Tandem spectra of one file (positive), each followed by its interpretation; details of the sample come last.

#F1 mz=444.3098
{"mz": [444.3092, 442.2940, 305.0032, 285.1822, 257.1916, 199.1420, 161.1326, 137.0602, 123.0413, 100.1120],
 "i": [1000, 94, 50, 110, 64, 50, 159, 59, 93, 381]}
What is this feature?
Ion formula probably C27H42NO4+. RT 247 s.

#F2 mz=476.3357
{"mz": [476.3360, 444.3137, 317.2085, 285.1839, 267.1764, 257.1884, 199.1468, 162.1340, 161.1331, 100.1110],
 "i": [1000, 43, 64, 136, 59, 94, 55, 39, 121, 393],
 "ann": ["precursor", "", "", "C19H25O2+ (loss of C9H21NO3)", "", "C18H25O+", "C15H19+", "", "C12H17+", "C6H14N+"]}
Annotation?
Ion formula probably C28H46NO5+. A better scan would help confirm this. RT 248 s.

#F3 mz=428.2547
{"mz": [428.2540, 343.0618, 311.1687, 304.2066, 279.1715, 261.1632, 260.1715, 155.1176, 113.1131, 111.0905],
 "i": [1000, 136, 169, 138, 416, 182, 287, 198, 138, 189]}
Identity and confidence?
Tentatively Ranolazine, COc1ccccc1OCC(O)CN1CCN(CC(=O)Nc2c(C)cccc2C)CC1 (C24H33N3O4, [M+H]+). RT 251 s.

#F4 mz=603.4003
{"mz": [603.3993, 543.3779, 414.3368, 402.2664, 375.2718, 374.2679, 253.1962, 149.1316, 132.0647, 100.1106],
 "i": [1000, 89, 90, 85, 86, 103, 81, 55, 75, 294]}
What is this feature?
Mass differences fit C2H4O2 to 543.3779. Fragments with one fitting formula: 149.1316 C11H17+, 132.0647 C5H10NO3+. No formula scored well. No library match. RT 255 s.

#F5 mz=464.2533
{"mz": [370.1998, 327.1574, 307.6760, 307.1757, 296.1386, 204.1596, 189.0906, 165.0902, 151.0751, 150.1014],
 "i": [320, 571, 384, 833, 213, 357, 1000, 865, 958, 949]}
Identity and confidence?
Candidate ion formulas, none certain: C27H34N3O4+ (score 0.38, explains 88%). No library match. RT 263 s.

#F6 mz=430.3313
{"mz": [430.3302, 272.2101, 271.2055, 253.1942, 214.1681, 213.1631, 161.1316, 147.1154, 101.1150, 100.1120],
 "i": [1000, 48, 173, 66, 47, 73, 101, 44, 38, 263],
 "ann": ["precursor", "", "C19H27O+ (loss of C8H17NO2)", "C19H25+ (loss of C8H19NO3)", "", "C16H21+", "C12H17+", "", "", "C6H14N+"]}
Annotation?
Likely formula C27H43NO3 ([M+H]+, ion C27H44NO3+). RT 268 s.

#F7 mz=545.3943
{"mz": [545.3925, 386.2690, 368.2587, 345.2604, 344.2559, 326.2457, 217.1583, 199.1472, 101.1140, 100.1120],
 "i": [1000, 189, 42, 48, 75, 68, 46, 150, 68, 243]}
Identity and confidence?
Fragments with one fitting formula: 100.1120 C6H14N+. No formula scored well. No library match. RT 271 s.

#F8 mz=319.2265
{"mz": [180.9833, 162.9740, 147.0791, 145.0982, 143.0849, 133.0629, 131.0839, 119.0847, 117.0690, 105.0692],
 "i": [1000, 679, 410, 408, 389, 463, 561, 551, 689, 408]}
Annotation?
Likely formula C20H30O3 ([M+H]+, ion C20H31O3+). Much of the strong signal is not assigned to this ion. RT 295 s.

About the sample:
MS platform: maXis
Preparation in this study: 137 standards mixed equimolar at 10 uM, diluted 1:10 to 100 pM, injected in triplicate with washes; Bruker maXis, positive mode.
Study design: A mixture of 137 standards at equimolar concentration was serially diluted 1:10 from 10 uM to 100 pM to build a calibration curve. Each sample was injected three times in positive mode, with blanks and solvent washes between runs.
This injection: run type: standard; method: maXis, positive mode; dose: 1uM; material: 137 standards mixture
Title: 137 Standards maXis No Background Positive
